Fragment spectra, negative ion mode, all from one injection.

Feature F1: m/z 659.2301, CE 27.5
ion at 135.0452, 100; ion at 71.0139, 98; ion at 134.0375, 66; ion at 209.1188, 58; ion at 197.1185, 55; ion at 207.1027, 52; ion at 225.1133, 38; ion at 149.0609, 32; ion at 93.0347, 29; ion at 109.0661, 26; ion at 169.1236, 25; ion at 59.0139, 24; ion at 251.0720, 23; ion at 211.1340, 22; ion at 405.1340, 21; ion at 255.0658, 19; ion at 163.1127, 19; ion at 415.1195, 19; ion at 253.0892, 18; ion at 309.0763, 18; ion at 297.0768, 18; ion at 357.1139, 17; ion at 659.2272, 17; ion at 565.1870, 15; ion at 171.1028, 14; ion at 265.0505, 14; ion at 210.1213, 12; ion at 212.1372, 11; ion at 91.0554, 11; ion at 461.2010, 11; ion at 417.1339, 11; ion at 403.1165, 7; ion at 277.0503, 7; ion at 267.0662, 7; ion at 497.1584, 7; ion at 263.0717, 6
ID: Low-mass fragments fit 171.1028 C9H15O3-, 169.1236 C10H17O2-, 109.0661 C7H9O-, 93.0347 C6H5O-, 91.0554 C7H7-, 71.0139 C3H3O2-, 59.0139 C2H3O2-. Commonly read as 93.0347 (phenolate), though other structures fit. Candidate ion formulas, none certain: C40H35O9- 0.21. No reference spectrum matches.

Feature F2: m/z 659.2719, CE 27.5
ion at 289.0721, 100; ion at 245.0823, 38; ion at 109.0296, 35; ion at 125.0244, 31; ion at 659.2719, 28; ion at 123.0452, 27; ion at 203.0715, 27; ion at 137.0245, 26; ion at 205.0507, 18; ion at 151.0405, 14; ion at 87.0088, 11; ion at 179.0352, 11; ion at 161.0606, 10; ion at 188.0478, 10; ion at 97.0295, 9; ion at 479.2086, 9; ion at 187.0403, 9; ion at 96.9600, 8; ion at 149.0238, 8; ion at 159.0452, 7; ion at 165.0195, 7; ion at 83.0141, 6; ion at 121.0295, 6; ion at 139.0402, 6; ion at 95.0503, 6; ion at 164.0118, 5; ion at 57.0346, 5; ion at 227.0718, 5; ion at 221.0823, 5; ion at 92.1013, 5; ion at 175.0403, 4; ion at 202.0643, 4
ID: Low-mass fragments fit 139.0402 C7H7O3-, 125.0244 C6H5O3-, 123.0452 C7H7O2-, 109.0296 C6H5O2-, 97.0295 C5H5O2-, 95.0503 C6H7O-, 87.0088 C3H3O3-, 83.0141 C4H3O2-. Candidate ion formulas, none certain: C34H43O13- 0.47; C35H39N4O9- 0.10. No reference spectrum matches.

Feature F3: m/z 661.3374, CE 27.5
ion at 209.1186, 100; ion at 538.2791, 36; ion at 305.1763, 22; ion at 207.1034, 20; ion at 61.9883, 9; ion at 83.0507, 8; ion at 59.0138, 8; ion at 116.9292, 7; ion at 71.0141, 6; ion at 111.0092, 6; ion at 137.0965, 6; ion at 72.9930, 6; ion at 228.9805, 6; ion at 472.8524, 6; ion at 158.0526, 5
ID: Low-mass fragments fit 111.0092 C5H3O3-, 83.0507 C5H7O-, 72.9930 C2HO3-, 71.0141 C3H3O2-, 59.0138 C2H3O2-. Formula: undetermined. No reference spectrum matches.

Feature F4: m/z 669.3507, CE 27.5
ion at 223.1342, 100 (C13H19O3-); ion at 209.1185, 88 (C12H17O3-); ion at 205.1246, 13; ion at 195.1392, 12 (C12H19O2-); ion at 59.0139, 12 (C2H3O2-); ion at 227.1289, 10 (C12H19O4-); ion at 459.2245, 10 (C22H35O10-); ion at 169.0145, 8 (C7H5O5-); ion at 253.0930, 8 (C9H17O8-); ion at 71.0139, 7 (C3H3O2-); ion at 83.0506, 6 (C5H7O-); ion at 179.1441, 4 (C12H19O-)
ID: Ion formula probably C34H53O13-.

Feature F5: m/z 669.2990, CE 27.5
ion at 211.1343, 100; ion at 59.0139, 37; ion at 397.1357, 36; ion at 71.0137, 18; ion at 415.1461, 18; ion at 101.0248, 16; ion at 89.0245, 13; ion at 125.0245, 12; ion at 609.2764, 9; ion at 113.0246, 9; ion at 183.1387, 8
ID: Candidate ion formulas, none certain: C29H49O17- 0.70. If C29H49O17-: fragment formulas: 609.2764 C27H45O15-, 415.1461 C15H27O13-, 397.1357 C15H25O12-, 211.1343 C12H19O3-, 183.1387 C11H19O2-, 125.0245 C6H5O3-, 113.0246 C5H5O3-, 101.0248 C4H5O3-, 89.0245 C3H5O3-, 71.0137 C3H3O2-, 59.0139 C2H3O2-. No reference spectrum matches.

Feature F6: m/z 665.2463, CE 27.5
ion at 133.0144, 100 (C4H5O5-); ion at 115.0038, 40 (C4H3O4-); ion at 119.0503, 37 (C8H7O-); ion at 163.0402, 34 (C9H7O3-); ion at 71.0138, 15 (C3H3O2-); ion at 279.0514, 5 (C13H11O7-)
ID: C32H41O15-; most likely C32H42O15 as [M-H]-. No structure assigned.

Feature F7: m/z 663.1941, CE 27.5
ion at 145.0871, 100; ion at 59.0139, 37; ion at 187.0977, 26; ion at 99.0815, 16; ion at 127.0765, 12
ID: Candidate ion formulas, none certain: C31H35O16- 0.84; C19H39N2O23- 0.10. If right, neutral C31H36O16, [M-H]-. If C31H35O16-: assigned ions: 187.0977 C9H15O4-, 145.0871 C7H13O3-, 127.0765 C7H11O2-, 99.0815 C6H11O-, 59.0139 C2H3O2-. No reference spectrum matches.

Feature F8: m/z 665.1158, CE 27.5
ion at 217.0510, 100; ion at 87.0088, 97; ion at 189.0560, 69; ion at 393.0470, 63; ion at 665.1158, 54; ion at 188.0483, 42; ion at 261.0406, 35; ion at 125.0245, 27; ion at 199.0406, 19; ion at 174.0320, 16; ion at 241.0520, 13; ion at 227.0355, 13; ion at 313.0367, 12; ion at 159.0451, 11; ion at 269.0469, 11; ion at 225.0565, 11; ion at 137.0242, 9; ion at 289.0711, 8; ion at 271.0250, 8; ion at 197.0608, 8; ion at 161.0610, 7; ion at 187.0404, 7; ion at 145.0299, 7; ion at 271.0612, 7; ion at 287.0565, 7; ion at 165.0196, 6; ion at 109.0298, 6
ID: Candidate ion formulas, none certain: C32H25O16- 0.69. If right, neutral C32H26O16, [M-H]-. If C32H25O16-: assigned ions: 393.0470 C17H13O11-, 313.0367 C16H9O7-, 289.0711 C15H13O6-, 287.0565 C15H11O6-, 271.0612 C15H11O5-, 269.0469 C15H9O5-, 261.0406 C13H9O6-, 227.0355 C13H7O4-, 225.0565 C14H9O3-, 217.0510 C12H9O4-, 199.0406 C12H7O3-, 197.0608 C13H9O2-, 189.0560 C11H9O3-, 187.0404 C11H7O3-, 165.0196 C8H5O4-, 161.0610 C10H9O2-, 159.0451 C10H7O2-, 145.0299 C9H5O2-, 137.0242 C7H5O3-, 125.0245 C6H5O3-, 109.0298 C6H5O2-, 87.0088 C3H3O3-. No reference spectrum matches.

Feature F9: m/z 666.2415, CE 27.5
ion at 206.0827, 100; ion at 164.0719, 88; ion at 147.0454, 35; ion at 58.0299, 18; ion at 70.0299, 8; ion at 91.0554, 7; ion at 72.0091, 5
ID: Candidate ion formulas, none certain: C31H40NO15- 0.62. If right, neutral C31H41NO15, [M-H]-. If C31H40NO15-: main product ions: 206.0827 C11H12NO3-, 164.0719 C9H10NO2-, 147.0454 C9H7O2-, 91.0554 C7H7-, 72.0091 C2H2NO2-, 70.0299 C3H4NO-, 58.0299 C2H4NO-. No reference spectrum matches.

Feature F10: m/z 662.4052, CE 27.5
ion at 209.1185, 100 (C12H17O3-); ion at 255.2332, 86 (C16H31O2-); ion at 662.4053, 75 (C33H61NO10P- (precursor)); ion at 78.9589, 23 (O3P-); ion at 227.1296, 12 (C12H19O4-); ion at 83.0504, 9 (C5H7O-); ion at 163.1127, 9 (C11H15O-); ion at 140.0117, 9 (C2H7NO4P-); ion at 165.1283, 7 (C11H17O-); ion at 92.1077, 7; ion at 152.9962, 4 (C3H6O5P-); ion at 196.0383, 4 (C5H11NO5P-); ion at 452.2777, 4 (C21H43NO7P-)
ID: A weak lead: PE 28:2;O2, C33H62NO10P, [M-H]-.

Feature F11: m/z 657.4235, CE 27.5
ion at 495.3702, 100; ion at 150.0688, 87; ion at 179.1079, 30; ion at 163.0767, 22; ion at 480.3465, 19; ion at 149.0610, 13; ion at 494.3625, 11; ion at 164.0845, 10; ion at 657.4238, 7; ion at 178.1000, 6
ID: Precursor loses C6H10O5 to 495.3702. Candidate ion formulas, none certain: C35H61O11- 0.18. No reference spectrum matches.

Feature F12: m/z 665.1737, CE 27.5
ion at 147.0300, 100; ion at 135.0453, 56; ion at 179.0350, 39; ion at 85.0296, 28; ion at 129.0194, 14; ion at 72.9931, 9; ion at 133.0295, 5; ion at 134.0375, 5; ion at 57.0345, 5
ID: Candidate ion formulas, none certain: C30H33O17- 0.69. If right, neutral C30H34O17, [M-H]-. If C30H33O17-: assigned ions: 179.0350 C9H7O4-, 147.0300 C5H7O5-, 135.0453 C8H7O2-, 133.0295 C8H5O2-, 129.0194 C5H5O4-, 85.0296 C4H5O2-, 72.9931 C2HO3-, 57.0345 C3H5O-. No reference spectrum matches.

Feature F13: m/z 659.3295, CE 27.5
ion at 197.1184, 100 (C11H17O3-); ion at 71.0138, 82 (C3H3O2-); ion at 207.1028, 42 (C12H15O3-); ion at 209.1189, 30 (C12H17O3-); ion at 135.0453, 26 (C8H7O2-); ion at 169.1238, 17 (C10H17O2-); ion at 225.1145, 16; ion at 59.0138, 16 (C2H3O2-); ion at 109.0659, 16 (C7H9O-); ion at 134.0380, 15 (C8H6O2-•); ion at 253.0917, 10; ion at 93.0346, 9 (C6H5O-); ion at 211.1337, 9 (C12H19O3-); ion at 171.1026, 9 (C9H15O3-); ion at 185.1181, 8 (C10H17O3-); ion at 101.0245, 8 (C4H5O3-); ion at 163.1123, 8 (C11H15O-); ion at 461.2004, 8; ion at 641.3196, 8 (C32H49O13-); ion at 213.1140, 8 (C11H17O4-); ion at 97.0294, 4 (C5H5O2-); ion at 89.0244, 4 (C3H5O3-)
ID: Ion formula probably C32H51O14-.

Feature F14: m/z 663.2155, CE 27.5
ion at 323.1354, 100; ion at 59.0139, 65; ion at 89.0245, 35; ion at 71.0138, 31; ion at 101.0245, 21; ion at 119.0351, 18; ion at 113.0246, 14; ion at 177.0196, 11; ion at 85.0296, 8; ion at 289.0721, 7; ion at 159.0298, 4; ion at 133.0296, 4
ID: Candidate ion formulas, none certain: C28H39O18- 0.66. If C28H39O18-: fragment formulas: 323.1354 C13H23O9-, 289.0721 C15H13O6-, 177.0196 C9H5O4-, 159.0298 C6H7O5-, 133.0296 C8H5O2-, 119.0351 C4H7O4-, 113.0246 C5H5O3-, 101.0245 C4H5O3-, 89.0245 C3H5O3-, 85.0296 C4H5O2-, 71.0138 C3H3O2-, 59.0139 C2H3O2-. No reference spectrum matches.

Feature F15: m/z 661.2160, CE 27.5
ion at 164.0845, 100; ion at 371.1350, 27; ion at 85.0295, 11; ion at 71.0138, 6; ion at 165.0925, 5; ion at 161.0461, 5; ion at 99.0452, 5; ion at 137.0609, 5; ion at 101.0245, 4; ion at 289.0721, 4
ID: Low-mass fragments fit 85.0295 C4H5O2-, 71.0138 C3H3O2-. Candidate ion formulas, none certain: C32H37O15- 0.32. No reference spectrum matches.

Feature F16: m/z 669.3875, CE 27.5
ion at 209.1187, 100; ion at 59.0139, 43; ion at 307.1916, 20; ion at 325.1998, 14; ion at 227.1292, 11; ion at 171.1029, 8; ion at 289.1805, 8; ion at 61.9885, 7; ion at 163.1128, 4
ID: Low-mass fragments fit 171.1029 C9H15O3-, 59.0139 C2H3O2-. Formula: undetermined. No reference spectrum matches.

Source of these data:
Species named by the depositors: Cercis glabra
Acquired on: Q Exactive
Data set: Reference metabolome of Cercis glabra, several tissues, redundant spectra removed
